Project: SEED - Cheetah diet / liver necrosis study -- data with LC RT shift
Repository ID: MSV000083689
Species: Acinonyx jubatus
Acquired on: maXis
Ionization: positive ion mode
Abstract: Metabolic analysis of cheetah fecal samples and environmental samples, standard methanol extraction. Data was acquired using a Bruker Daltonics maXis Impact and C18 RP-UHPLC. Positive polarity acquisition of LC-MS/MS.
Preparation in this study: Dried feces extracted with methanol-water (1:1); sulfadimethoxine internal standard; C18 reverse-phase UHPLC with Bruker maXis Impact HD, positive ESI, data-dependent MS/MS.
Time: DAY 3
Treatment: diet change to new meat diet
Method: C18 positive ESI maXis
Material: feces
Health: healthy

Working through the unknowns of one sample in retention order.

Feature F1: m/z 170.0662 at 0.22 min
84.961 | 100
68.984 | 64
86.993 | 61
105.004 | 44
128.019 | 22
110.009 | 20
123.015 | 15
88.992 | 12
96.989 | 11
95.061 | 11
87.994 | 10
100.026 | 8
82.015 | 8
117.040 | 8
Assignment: Mass differences fit C3H6 to 128.019.

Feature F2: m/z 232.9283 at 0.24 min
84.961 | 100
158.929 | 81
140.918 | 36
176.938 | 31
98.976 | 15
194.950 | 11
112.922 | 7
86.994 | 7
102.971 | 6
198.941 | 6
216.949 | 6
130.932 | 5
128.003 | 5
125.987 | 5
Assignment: Reads as inorganic or metal-containing ion.

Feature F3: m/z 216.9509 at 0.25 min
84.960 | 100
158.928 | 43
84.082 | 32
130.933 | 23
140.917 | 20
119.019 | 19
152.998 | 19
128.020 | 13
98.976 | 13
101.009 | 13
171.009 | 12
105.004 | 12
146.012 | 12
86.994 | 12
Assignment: Reads as inorganic or metal-containing ion. A better scan would help confirm this.

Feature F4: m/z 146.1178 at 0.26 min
87.045 | 100 <C4H7O2+ (C3H9N lost)>
146.118 | 33 <C7H16NO2+ precursor>
84.961 | 19
84.082 | 17 <C5H10N+ (C2H6O2 lost)>
144.101 | 15
84.046 | 8
86.097 | 8 <C5H12N+ (C2H4O2 lost)>
113.030 | 6
72.081 | 5 <C4H10N+ (C3H6O2 lost)>
88.050 | 3
Assignment: The ion is C7H16NO2+. A better scan would help confirm this.

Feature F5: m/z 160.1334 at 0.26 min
160.134 | 100 <C8H18NO2+ precursor>
101.061 | 77 <C5H9O2+ (C3H9N lost)>
83.049 | 28 <C5H7O+ (C3H11NO lost)>
84.960 | 27
84.081 | 25 <C5H10N+ (C3H8O2 lost)>
98.976 | 18
60.082 | 9 <C3H10N+>
158.117 | 8
86.097 | 8 <C5H12N+ (C3H6O2 lost)>
115.022 | 5
70.065 | 4 <C4H8N+ (C4H10O2 lost)>
128.986 | 4
110.978 | 4
72.082 | 4
Assignment: The ion is C8H18NO2+. A better scan would help confirm this.

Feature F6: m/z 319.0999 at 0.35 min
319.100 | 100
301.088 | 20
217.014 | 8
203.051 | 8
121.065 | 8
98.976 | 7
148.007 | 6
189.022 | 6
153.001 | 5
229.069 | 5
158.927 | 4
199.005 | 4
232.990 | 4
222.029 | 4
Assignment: Small ions: 121.065 C8H9O+.

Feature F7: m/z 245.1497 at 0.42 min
245.150 | 100 <C11H21N2O4+ precursor>
70.066 | 15
114.056 | 13
140.071 | 12 <C7H10NO2+>
100.077 | 12 <C5H10NO+>
158.081 | 6 <C7H12NO3+ (C4H9NO lost)>
84.044 | 6
116.071 | 4 <C5H10NO2+>
86.097 | 4 <C5H12N+>
113.034 | 4 <C4H5N2O2+>
84.962 | 3
84.082 | 3
148.096 | 3 <C6H14NO3+ (C5H7NO lost)>
98.061 | 2 <C5H8NO+>
Assignment: The ion is C11H21N2O4+. A better scan would help confirm this.

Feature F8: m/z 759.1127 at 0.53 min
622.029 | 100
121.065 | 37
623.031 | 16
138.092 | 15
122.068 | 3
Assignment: Small ions: 138.092 C8H12NO+, 121.065 C8H9O+.

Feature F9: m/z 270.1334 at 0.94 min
121.066 | 100 <C8H9O+>
137.046 | 87 <C4H9O5+>
152.056 | 31 <C4H10NO5+>
136.064 | 24
252.121 | 12
153.063 | 8
119.050 | 8 <C8H7O+>
135.029 | 7 <C4H7O5+>
165.056 | 7 <C9H9O3+>
138.047 | 6
103.056 | 5
123.044 | 5 <C7H7O2+>
91.053 | 4
Assignment: C13H20NO5+; most likely C13H19NO5 as [M+H]+. No structure assigned. Likely class: Phenols. A better scan would help confirm this.

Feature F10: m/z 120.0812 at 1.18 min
103.055 | 100 <C8H7+ (NH3 lost)>
91.056 | 42
77.040 | 22 <C6H5+ (C2H5N lost)>
120.082 | 18 <C8H10N+ precursor>
104.056 | 13
102.049 | 11
118.065 | 10
92.058 | 8
95.051 | 7
105.044 | 4
Assignment: The ion is C8H10N+. A better scan would help confirm this.

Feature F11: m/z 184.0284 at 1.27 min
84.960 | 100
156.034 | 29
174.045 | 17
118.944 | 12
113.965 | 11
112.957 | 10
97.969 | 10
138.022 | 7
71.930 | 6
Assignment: Reads as inorganic or metal-containing ion.

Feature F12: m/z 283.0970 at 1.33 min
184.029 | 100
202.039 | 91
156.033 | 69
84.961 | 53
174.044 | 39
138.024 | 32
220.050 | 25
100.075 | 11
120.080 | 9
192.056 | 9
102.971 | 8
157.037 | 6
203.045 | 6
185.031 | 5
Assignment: Reads as calcium adduct ion (CaC11H19N2O4+).

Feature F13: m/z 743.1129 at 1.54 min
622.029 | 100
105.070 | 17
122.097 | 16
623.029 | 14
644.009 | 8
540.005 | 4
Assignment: Small ions: 122.097 C8H12N+, 105.070 C8H9+.

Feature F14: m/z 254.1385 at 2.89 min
105.071 | 100
148.113 | 69 <C10H14N+>
236.129 | 33 <C13H18NO3+ (H2O lost)>
175.123 | 19
120.081 | 18 <C8H10N+>
84.081 | 17 <C5H10N+>
146.096 | 14 <C10H12N+>
103.055 | 12 <C8H7+>
218.116 | 12
158.097 | 11 <C11H12N+ (C2H8O4 lost)>
110.071 | 10
163.126 | 10
134.095 | 10
70.067 | 9
Assignment: C13H20NO4+; most likely C13H19NO4 as [M+H]+. No structure assigned. A better scan would help confirm this.

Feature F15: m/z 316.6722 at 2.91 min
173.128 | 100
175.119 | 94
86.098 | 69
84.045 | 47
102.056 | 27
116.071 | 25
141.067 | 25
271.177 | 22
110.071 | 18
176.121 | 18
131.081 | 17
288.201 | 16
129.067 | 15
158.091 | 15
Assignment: Small ions: 116.071 C5H10NO2+, 102.056 C4H8NO2+.

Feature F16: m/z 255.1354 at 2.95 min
148.112 | 100 <C10H14N+>
175.122 | 34
158.097 | 23 <C11H12N+ (CH7NO4 lost)>
84.081 | 17 <C5H10N+>
149.115 | 14
133.090 | 13
120.080 | 13 <C8H10N+>
96.081 | 10 <C6H10N+>
105.070 | 9 <C8H9+>
146.096 | 8 <C10H12N+>
110.072 | 8
134.095 | 8
94.065 | 7 <C6H8N+>
132.083 | 6
Assignment: C12H19N2O4+; most likely C12H18N2O4 as [M+H]+. No structure assigned.
Structure candidates for C12H18N2O4 [M+H]+, most likely first: 0.30 pyrraline, NC(CCCCn1c(C=O)ccc1CO)C(=O)O | 0.70 other

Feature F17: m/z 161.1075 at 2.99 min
144.081 | 100 <C10H10N+ (NH3 lost)>
143.073 | 45 <C10H9N+•>
117.069 | 24
115.055 | 22 <C9H7+ (CH6N2 lost)>
145.084 | 11
91.056 | 8
127.054 | 7
103.055 | 6 <C8H7+ (C2H6N2 lost)>
155.061 | 5
116.058 | 5
128.050 | 4
142.064 | 4
Assignment: Likely Tryptamine, NCCc1c[nH]c2ccccc12 (C10H12N2, [M+H]+). Likely class: Indoles and derivatives.
Structure candidates for C10H12N2 [M+H]+, most likely first: 0.83 Tryptamine, NCCc1c[nH]c2ccccc12 | 0.17 other

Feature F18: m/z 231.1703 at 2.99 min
86.097 | 100 <C5H12N+>
116.071 | 62 <C5H10NO2+>
70.065 | 23 <C4H8N+>
72.083 | 14
84.083 | 13
120.080 | 11 <C8H10N+>
91.054 | 9 <C7H7+>
69.070 | 8 <C5H9+>
130.086 | 8 <C6H12NO2+>
84.960 | 7
119.052 | 6
147.110 | 5
136.080 | 5
159.093 | 5
Assignment: C11H23N2O3+; most likely C11H22N2O3 as [M+H]+. No structure assigned. Likely class: Carboxylic acids and derivatives. A better scan would help confirm this.

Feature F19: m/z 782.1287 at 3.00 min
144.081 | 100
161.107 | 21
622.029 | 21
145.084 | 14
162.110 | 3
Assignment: Small ions: 161.107 C10H13N2+, 144.081 C10H10N+.

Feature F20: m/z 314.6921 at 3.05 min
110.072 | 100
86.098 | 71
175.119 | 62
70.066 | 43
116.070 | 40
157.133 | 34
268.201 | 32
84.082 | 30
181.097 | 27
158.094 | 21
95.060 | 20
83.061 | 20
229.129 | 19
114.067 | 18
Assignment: Small ions: 114.067 C4H8N3O+, 110.072 C5H8N3+, 95.060 C5H7N2+, 83.061 C4H7N2+, 70.066 C4H8N+. Often a marker: 110.072 (histidine immonium), 70.066 (proline immonium); isomers are possible.

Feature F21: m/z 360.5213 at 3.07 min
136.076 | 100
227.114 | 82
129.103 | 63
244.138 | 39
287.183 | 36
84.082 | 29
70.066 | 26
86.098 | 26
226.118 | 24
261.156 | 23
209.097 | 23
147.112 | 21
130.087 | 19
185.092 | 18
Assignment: Small ions: 136.076 C8H10NO+, 130.087 C6H12NO2+, 129.103 C6H13N2O+. Often a marker: 136.076 (tyrosine immonium); isomers are possible.

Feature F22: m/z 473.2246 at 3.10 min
223.072 | 100 <C10H11N2O4+>
195.077 | 58 <C9H11N2O3+>
116.071 | 14 <C5H10NO2+>
224.075 | 11
294.143 | 9
322.140 | 7 <C15H20N3O5+>
196.079 | 5
213.088 | 4 <C9H13N2O4+>
232.144 | 3
Assignment: Ion formula probably C20H33N4O9+. Another ion of the same compound would help confirm this.

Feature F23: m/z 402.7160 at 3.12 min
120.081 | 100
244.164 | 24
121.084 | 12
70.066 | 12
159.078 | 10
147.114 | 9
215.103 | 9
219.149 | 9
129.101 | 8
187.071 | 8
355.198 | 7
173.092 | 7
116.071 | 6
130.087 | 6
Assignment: Small ions: 173.092 C7H13N2O3+, 120.081 C8H10N+, 116.071 C5H10NO2+, 70.066 C4H8N+. Often a marker: 120.081 (phenylalanine immonium); isomers are possible.

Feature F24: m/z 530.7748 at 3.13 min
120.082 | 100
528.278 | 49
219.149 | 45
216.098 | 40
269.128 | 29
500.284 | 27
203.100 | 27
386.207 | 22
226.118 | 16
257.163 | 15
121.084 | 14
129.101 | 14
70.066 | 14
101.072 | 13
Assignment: Small ions: 70.066 C4H8N+.

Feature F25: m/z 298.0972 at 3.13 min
136.062 | 100 <C5H6N5+>
120.081 | 27 <C8H10N+>
110.071 | 20 <C5H8N3+>
151.047 | 18
84.081 | 16 <C5H10N+>
86.098 | 15 <C5H12N+>
129.101 | 15
70.066 | 12
156.078 | 9 <C6H10N3O2+>
163.052 | 9 <C8H7N2O2+>
148.041 | 8
191.044 | 7
125.035 | 7 <C5H5N2O2+>
141.102 | 6 <C7H13N2O+>
Assignment: [M+H]+ of C11H15N5O3S; best candidate, uncertain: 5'-methylthioadenosine, CSCC1OC(n2cnc3c(N)ncnc32)C(O)C1O.
Structure candidates for C11H15N5O3S [M+H]+, most likely first: 0.58 5'-methylthioadenosine, CSCC1OC(n2cnc3c(N)ncnc32)C(O)C1O | 0.42 other

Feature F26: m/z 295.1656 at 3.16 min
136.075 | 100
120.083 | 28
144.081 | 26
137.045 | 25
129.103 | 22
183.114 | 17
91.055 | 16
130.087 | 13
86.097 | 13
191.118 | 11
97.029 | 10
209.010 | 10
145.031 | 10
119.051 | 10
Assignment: The ion is C15H23N2O4+.

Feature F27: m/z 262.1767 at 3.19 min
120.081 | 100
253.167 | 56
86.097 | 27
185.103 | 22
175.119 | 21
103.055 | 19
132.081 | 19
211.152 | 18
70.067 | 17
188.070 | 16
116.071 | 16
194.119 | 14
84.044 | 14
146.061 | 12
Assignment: Small ions: 116.071 C5H10NO2+.

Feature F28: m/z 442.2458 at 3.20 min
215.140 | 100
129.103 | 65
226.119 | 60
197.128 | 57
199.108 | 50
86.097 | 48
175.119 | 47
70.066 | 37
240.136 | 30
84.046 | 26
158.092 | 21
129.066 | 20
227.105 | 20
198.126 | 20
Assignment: Small ions: 129.103 C6H13N2O+, 129.066 C5H9N2O2+, 86.097 C5H12N+. Often a marker: 86.097 (leucine or isoleucine immonium); isomers are possible.

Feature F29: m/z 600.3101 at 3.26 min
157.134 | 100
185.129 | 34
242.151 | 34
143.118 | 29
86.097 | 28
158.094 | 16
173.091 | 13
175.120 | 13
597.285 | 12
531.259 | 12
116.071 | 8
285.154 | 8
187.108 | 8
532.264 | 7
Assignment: Small ions: 157.134 C8H17N2O+, 143.118 C7H15N2O+, 116.071 C5H10NO2+, 86.097 C5H12N+. Often a marker: 86.097 (leucine or isoleucine immonium); isomers are possible.
